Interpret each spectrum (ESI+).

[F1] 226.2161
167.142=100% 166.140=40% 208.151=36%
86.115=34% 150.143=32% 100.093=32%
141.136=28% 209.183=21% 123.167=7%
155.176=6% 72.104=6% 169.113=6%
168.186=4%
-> Best ion formula, uncertain: C14H28NO+. Much of the strong signal is not assigned to this ion. RT 75.7 min.

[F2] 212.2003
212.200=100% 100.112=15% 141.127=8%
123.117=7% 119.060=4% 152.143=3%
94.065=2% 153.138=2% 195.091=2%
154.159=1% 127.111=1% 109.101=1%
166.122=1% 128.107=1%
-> Ion C13H26NO+, likely [M+H]+ of C13H25NO; structure open. RT 75.2 min.
Annotated peaks: 94.065 C6H8N+; 100.112 C6H14N+; 109.101 C8H13+; 123.117 C9H15+ (C4H11NO lost); 127.111 C8H15O+ (C5H11N lost); 128.107 C7H14NO+ (C6H12 lost); 141.127 C9H17O+ (C4H9N lost); 152.143 C10H18N+ (C3H8O lost); 154.159 C10H20N+ (C3H6O lost); 212.200 C13H26NO+ (precursor)

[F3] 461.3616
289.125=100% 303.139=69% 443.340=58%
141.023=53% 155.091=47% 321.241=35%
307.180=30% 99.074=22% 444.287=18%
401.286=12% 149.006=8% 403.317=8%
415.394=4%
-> Composition C29H49O4+; not identified further. A better scan would help confirm this. Much of the strong signal is not assigned to this ion. RT 75.5 min.

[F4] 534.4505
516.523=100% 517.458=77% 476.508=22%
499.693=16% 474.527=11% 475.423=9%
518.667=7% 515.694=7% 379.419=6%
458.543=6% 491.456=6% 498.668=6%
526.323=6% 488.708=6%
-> Best ion formula, uncertain: C33H60NO4+. A better scan would help confirm this. RT 75.7 min.

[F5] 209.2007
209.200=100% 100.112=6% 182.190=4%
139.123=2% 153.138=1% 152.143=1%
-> Ion C13H25N2+, likely [M+H]+ of C13H24N2; structure open. RT 75.2 min.
Annotated peaks: 100.112 C6H14N+; 139.123 C8H15N2+ (C5H10 lost); 152.143 C10H18N+ (C3H7N lost); 153.138 C9H17N2+ (C4H8 lost); 182.190 C12H24N+ (HCN lost); 209.200 C13H25N2+ (precursor)

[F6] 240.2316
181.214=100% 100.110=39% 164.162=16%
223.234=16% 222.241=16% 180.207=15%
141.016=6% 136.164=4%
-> Best ion formula, uncertain: C15H30NO+. Much of the strong signal is not assigned to this ion. RT 75.5 min.

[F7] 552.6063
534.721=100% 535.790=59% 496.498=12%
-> Best ion formula, uncertain: C37H78NO+. RT 75.3 min.

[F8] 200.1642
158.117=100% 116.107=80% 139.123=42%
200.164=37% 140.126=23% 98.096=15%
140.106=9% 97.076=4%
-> Ion C11H22NO2+, likely [M+H]+ of C11H21NO2; structure open. RT 75.8 min.
Annotated peaks: 98.096 C6H12N+; 116.107 C6H14NO+ (C5H8O lost); 140.106 C8H14NO+ (C3H8O lost); 158.117 C8H16NO2+ (C3H6 lost); 200.164 C11H22NO2+ (precursor)

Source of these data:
Sample origin: Homo sapiens
Mass spectrometer: LTQ Orbitrap Velos
Run details: method: lipidomics LC-MS/MS, HSST3 column, positive mode; material: primary lung fibroblasts; time: 48 h; treatment: icMERS-CoV infection
Project: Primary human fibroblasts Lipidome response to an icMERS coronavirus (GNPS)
